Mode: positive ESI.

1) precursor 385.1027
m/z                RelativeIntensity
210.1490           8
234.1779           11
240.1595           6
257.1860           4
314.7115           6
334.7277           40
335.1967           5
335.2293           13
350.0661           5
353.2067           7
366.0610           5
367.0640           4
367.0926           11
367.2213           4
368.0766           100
Not annotated. tR 34.9 min.

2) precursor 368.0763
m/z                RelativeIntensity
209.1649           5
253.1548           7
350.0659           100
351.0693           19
Unknown. tR 34.9 min.

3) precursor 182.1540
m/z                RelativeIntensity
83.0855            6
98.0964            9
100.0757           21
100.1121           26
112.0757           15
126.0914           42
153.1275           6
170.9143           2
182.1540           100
Unknown. tR 35.2 min.

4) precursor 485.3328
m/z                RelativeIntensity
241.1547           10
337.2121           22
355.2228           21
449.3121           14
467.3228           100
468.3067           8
No annotation. tR 35.3 min.

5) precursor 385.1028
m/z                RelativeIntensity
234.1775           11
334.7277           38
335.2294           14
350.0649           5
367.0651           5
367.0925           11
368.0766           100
No annotation. tR 35.4 min.

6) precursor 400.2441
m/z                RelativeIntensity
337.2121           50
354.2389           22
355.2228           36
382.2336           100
No annotation. tR 35.8 min.

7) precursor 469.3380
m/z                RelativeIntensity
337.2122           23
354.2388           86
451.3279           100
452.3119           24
No confident match or formula. tR 35.8 min.

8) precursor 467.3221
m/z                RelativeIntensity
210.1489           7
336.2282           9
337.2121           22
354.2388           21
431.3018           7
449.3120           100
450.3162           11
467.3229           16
No confident match or formula. tR 35.9 min.

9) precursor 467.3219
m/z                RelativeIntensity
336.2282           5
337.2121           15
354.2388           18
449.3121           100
No annotation. tR 37.6 min.

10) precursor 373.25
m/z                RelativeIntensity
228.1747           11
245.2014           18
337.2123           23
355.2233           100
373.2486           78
Ion formula probably C18H34N3O5+. The selected precursor is its M+1 isotope peak. tR 38.4 min.

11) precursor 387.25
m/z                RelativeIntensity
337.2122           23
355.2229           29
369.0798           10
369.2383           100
Unknown. tR 38.7 min.

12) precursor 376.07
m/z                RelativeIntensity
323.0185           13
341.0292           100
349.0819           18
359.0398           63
Unknown. tR 39.3 min.

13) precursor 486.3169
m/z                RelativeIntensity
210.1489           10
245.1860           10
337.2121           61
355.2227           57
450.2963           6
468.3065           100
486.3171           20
No annotation. tR 39.7 min.

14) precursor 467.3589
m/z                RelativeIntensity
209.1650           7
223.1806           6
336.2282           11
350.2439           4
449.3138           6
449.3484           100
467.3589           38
No annotation. tR 40.0 min.

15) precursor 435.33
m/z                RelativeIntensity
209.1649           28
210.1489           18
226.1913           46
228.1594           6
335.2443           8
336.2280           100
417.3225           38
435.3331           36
No annotation. tR 40.4 min.

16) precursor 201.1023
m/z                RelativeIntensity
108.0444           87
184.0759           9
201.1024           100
Not annotated. tR 40.6 min.

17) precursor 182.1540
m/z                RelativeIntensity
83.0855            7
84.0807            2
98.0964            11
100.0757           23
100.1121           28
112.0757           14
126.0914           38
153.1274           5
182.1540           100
No confident match or formula. tR 42.1 min.

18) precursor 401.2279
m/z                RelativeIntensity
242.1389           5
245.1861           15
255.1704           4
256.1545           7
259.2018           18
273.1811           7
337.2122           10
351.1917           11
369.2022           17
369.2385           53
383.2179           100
No annotation. tR 42.4 min.

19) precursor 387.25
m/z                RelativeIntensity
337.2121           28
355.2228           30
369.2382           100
No confident match or formula. tR 43.2 min.

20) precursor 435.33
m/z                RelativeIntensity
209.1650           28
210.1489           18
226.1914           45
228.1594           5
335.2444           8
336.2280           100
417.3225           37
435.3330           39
No annotation. tR 44.2 min.

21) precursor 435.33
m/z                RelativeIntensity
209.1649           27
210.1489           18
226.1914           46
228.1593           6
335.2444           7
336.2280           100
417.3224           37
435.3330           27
Unknown. tR 48.3 min.

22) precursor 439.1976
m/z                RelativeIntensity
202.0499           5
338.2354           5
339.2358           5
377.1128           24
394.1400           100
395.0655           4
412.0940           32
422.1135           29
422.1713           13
Unassigned. tR 48.4 min.

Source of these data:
Source given for the study: environmental samples
Mass spectrometer: LTQ Orbitrap Velos Pro
Health: hydraulic fracturing unimpacted
Setting: East Elk stream
Time: day 7
Treatment: DBNPA biocide
Material: stream water
Microcosm type: abiotic
Study: The impacts of the biocide 2-2-dibromo-3-nitrilopropionamide on microbial community structure and degradation potential in streams impacted by hydraulic fracturing activity
